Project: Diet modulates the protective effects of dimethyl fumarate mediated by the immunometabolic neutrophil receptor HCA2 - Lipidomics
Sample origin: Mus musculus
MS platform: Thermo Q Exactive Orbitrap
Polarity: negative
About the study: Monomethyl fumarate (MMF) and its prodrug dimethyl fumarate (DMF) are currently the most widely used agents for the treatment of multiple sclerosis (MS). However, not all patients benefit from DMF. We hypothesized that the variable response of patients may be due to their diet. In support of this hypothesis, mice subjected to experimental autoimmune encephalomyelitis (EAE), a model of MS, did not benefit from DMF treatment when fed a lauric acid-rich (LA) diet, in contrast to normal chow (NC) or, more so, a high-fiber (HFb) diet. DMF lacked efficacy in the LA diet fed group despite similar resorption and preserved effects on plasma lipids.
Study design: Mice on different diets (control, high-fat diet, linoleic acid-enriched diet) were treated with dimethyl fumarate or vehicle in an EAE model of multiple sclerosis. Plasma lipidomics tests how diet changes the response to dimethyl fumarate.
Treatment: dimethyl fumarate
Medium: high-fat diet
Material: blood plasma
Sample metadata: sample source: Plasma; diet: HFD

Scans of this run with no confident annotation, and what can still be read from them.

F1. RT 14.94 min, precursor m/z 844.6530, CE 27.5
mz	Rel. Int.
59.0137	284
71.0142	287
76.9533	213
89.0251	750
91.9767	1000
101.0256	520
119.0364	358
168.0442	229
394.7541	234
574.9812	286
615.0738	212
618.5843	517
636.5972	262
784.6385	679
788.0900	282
Best ion formula, uncertain: C47H90NO11-. (p = 0.77).
Peaks: 784.6385 C45H86NO9-; 636.5972 C40H78NO4-; 618.5843 C40H76NO3-; 119.0364 C4H7O4-; 101.0256 C4H5O3-; 89.0251 C3H5O3-; 71.0142 C3H3O2-; 59.0137 C2H3O2-

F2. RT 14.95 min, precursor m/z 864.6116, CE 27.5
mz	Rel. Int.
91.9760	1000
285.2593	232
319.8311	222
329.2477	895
Best ion formula, uncertain: C49H87NO9P-. (p = 0.86).
Peaks: 329.2477 C22H33O2-; 285.2593 C21H33-

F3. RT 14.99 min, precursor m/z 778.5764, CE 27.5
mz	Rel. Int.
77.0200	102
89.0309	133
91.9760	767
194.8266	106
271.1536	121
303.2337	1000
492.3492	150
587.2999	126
Best ion formula, uncertain: C43H79F3NO7-. This ion alone may not settle the call. (p = 0.56).
Peaks: 77.0200 C3H3F2-

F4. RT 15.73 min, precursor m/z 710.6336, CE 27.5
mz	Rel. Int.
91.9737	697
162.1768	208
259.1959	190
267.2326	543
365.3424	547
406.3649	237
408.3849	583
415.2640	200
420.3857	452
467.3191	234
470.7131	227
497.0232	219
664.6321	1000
The ion is C43H84NO6-. A better scan would help confirm this. (p = 0.94).
Peaks: 664.6321 C42H82NO4-; 420.3857 C27H50NO2-; 408.3849 C26H50NO2-; 365.3424 C24H45O2-; 267.2326 C17H31O2-

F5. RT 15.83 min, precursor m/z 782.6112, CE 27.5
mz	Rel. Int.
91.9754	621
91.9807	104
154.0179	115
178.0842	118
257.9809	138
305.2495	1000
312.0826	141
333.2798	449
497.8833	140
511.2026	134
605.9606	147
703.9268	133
Ion C45H85NO7P-, likely [M-H]- of C45H86NO7P; structure open.

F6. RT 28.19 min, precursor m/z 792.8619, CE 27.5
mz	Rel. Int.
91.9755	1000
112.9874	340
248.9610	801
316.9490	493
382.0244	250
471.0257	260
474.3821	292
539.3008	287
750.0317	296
Likely salt cluster ion: C12H12O24Na11-. (p = 0.64)

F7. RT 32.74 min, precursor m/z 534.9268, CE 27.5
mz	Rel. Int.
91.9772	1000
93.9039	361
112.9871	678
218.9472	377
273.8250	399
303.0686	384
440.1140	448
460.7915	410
Reads as inorganic or metal-containing ion. (p = 0.65)

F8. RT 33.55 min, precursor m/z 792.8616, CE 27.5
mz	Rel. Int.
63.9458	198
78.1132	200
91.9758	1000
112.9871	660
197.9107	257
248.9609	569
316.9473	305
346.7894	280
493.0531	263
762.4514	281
Likely salt cluster ion: C12H12O24Na11-. (p = 0.64)

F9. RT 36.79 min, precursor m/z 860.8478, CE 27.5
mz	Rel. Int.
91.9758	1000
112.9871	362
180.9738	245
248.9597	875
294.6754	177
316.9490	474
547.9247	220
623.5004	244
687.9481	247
Likely salt cluster ion: C13H13O26Na12-. (p = 0.68)

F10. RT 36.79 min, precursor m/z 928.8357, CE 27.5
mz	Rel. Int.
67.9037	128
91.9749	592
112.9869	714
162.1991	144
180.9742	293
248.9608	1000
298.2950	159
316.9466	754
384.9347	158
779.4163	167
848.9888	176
Likely salt cluster ion: C14H14O28Na13-. (p = 0.69)

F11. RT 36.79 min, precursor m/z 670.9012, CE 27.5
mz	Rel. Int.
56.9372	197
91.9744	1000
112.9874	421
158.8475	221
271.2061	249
Reads as inorganic or metal-containing ion. (p = 0.65)
